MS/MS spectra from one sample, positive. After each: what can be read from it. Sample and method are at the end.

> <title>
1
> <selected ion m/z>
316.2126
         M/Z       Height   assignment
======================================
    102.0915          894   C5H12NO+
    103.0941           31
    119.0885           28
    123.1170          140     C9H15+
    124.1208           58
    171.1019           50   C9H15O3+
    232.9891           30
    316.2132          999 C16H30NO5+ precursor
-> Ion C16H30NO5+, likely [M+H]+ of C16H29NO5; structure open. This scan alone may not settle the call. (p = 0.73). Retention time: 148 s.
Candidates for C16H29NO5 [M+H]+, with the chance of each: COC(=O)CCC(=O)OCCN1C(C)(C)CC(O)CC1(C)C (16%); other (84%)

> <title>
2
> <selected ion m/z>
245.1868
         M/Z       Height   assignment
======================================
     86.0971          999    C5H12N+
    101.0224          100    C4H5O3+
    109.0654          180     C7H9O+
    128.9446          166
    145.0183          100
    163.0069          234
    188.0707          123
    216.9341          100
    217.0374          143
    218.0597          103
-> Ion C12H25N2O3+, likely [M+H]+ of C12H24N2O3; structure open. Likely class: Carboxylic acids and derivatives. This scan alone may not settle the call. (p = 0.85). Retention time: 152 s.
Candidates for C12H24N2O3 [M+H]+, with the chance of each: Leucylleucine, CC(C)CC(N)C(=O)NC(CC(C)C)C(=O)O (6%); H-Leu-Ile-OH, CCC(C)C(NC(=O)C(N)CC(C)C)C(=O)O (6%); 4-methyl-2-(pentylcarbamoylamino)pentanoic acid, CCCCCNC(=O)NC(CC(C)C)C(=O)O (3%); other (85%)

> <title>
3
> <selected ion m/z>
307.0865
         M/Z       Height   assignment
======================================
    120.0437           39    C7H6NO+
    122.0685           56
    123.0815           40
    124.0866          101   C6H10N3+
    184.0061          172  C7H6NO3S+
    186.0323          105 C6H8N3O2S+
    241.1060           80
    263.2052           36
    289.0764           66 C13H13N4O2S+ loss of H2O
    307.0866          999 C13H15N4O3S+ precursor
-> Ion C13H15N4O3S+, likely [M+H]+ of C13H14N4O3S; structure open. (p = 0.76). Retention time: 163 s.
Candidates for C13H14N4O3S [M+H]+, with the chance of each: formylsulfamethin, Cc1cc(NS(=O)(=O)c2ccc(NC=O)cc2)nc(C)n1 (13%); C=Nc1ccc(S(=O)(=O)Nc2nc(C)cc(C)n2)cc1O (in silico) (11%); C=Nc1ccc(S(=O)(=O)Nc2nc(C)cc(C)n2)c(O)c1 (in silico) (4%); other (72%)

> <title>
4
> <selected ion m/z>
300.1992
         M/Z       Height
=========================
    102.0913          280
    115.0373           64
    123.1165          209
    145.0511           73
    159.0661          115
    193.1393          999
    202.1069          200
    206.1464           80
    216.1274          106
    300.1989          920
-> Low-mass fragments fit 123.1165 C9H15+, 102.0913 C5H12NO+. Formula: undetermined. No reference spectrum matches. Retention time: 172 s.

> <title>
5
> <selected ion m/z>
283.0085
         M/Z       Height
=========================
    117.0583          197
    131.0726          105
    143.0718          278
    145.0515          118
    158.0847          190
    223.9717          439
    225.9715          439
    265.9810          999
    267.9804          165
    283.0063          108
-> Ion formula probably C11H12BrN2O2+. Retention time: 175 s.

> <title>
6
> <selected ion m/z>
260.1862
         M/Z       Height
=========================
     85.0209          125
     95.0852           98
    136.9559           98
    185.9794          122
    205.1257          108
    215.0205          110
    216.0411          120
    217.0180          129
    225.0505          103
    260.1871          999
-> Ion formula probably C13H26NO4+. This scan alone may not settle the call. Retention time: 181 s.

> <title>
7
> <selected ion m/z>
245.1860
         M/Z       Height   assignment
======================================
     86.0973          999    C5H12N+
     87.1061           81
    132.0967           81
    133.1092           74
    163.0089           98
    181.0197          125
    227.2113           92
    228.1551           74
    233.0109          100
    245.1851          172 C12H25N2O3+ precursor
-> Ion C12H25N2O3+, likely [M+H]+ of C12H24N2O3; structure open. Likely class: Carboxylic acids and derivatives. (p = 0.90). Retention time: 155 s.
Candidates for C12H24N2O3 [M+H]+, with the chance of each: Leucylleucine, CC(C)CC(N)C(=O)NC(CC(C)C)C(=O)O (11%); H-Leu-Ile-OH, CCC(C)C(NC(=O)C(N)CC(C)C)C(=O)O (9%); other (80%)

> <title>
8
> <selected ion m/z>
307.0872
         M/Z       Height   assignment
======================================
    121.0077           73
    124.0885          271
    128.9878           81 C4H3NO2S+•
    129.9703           65
    143.0136           75
    189.0759           93
    213.1212           83
    241.1095          114 C13H13N4O+ loss of H2O2S
    290.8779           73
    307.0878          999 C13H15N4O3S+ precursor
-> Ion C13H15N4O3S+, likely [M+H]+ of C13H14N4O3S; structure open. This scan alone may not settle the call. (p = 0.86). Retention time: 162 s.
Candidates for C13H14N4O3S [M+H]+, with the chance of each: Cc1cc(C)nc(NS(=O)(=O)c2ccc(NC=O)cc2)n1 (31%); formylsulfamethin, Cc1cc(NS(=O)(=O)c2ccc(NC=O)cc2)nc(C)n1 (10%); C=Nc1ccc(S(=O)(=O)Nc2nc(C)cc(C)n2)cc1O (in silico) (4%); other (55%)

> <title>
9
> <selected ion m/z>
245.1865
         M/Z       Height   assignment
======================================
     86.0964          999    C5H12N+
     88.0767           64
     90.9469           59
    113.9626           62
    132.1019           67  C6H14NO2+
    147.0041           64
    163.0055          109
    184.0081           81
    227.1128           67
    245.1844          162 C12H25N2O3+ precursor
-> [M+H]+ of C12H24N2O3; a weak lead is Leucylleucine, CC(C)CC(N)C(=O)NC(CC(C)C)C(=O)O or something close to it. Likely class: Carboxylic acids and derivatives. (p = 0.55). Retention time: 154 s.
Candidates for C12H24N2O3 [M+H]+, with the chance of each: Leucylleucine, CC(C)CC(N)C(=O)NC(CC(C)C)C(=O)O (13%); H-Leu-Ile-OH, CCC(C)C(NC(=O)C(N)CC(C)C)C(=O)O (7%); H-Ile-Leu-OH, CCC(C)C(N)C(=O)NC(CC(C)C)C(=O)O (4%); other (76%)

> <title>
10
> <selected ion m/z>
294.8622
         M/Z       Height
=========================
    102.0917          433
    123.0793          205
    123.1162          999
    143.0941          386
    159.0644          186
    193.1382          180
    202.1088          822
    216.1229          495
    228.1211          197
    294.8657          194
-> Formula: undetermined. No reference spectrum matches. Retention time: 182 s.

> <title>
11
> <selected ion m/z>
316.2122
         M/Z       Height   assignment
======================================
     81.0705           35      C6H9+
    102.0910          645   C5H12NO+
    103.0977           22
    115.0392           34    C5H7O3+
    123.1176          198     C9H15+
    128.1095           25
    257.2515           26
    316.2113          999 C16H30NO5+ precursor
-> Ion C16H30NO5+, likely [M+H]+ of C16H29NO5; structure open. This scan alone may not settle the call. (p = 0.74). Retention time: 150 s.
Candidates for C16H29NO5 [M+H]+, with the chance of each: COC(=O)CCC(=O)OCCN1C(C)(C)CC(O)CC1(C)C (16%); other (84%)

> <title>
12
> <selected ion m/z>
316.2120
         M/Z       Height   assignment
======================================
     83.0843           32
     84.0811           57    C5H10N+
    102.0914          419   C5H12NO+
    103.0944           48
    115.0409           75    C8H5N+•
    128.1044           32
    163.0042           35
    173.0235           32
    271.9718           32
    316.2135          999 C16H30NO5+ precursor
-> Ion formula probably C16H30NO5+. (p = 0.55). Retention time: 151 s.

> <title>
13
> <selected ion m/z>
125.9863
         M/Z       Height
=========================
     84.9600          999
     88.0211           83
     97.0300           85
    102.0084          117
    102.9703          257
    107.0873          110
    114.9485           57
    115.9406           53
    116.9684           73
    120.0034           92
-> Reads as inorganic or metal-containing ion. (p = 0.80). Retention time: 167 s.

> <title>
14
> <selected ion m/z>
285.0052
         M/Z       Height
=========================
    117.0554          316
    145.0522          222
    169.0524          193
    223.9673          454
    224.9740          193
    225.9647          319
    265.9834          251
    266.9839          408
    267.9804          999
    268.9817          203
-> Formula: undetermined. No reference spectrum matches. Retention time: 176 s.

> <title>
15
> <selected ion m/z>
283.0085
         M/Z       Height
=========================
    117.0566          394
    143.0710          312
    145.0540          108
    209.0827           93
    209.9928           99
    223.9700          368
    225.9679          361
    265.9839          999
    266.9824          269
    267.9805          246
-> Ion formula probably C11H12BrN2O2+. This scan alone may not settle the call. Retention time: 177 s.

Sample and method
Source: Homo sapiens
Mass spectrometer: maXis 4G
Preparation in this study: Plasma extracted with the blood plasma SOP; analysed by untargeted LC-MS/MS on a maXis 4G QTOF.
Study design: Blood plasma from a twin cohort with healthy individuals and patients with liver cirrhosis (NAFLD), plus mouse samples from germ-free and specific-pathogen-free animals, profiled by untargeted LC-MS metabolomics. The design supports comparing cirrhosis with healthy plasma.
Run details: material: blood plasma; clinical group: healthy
Project: Nobel twin study blood plasma
MassIVE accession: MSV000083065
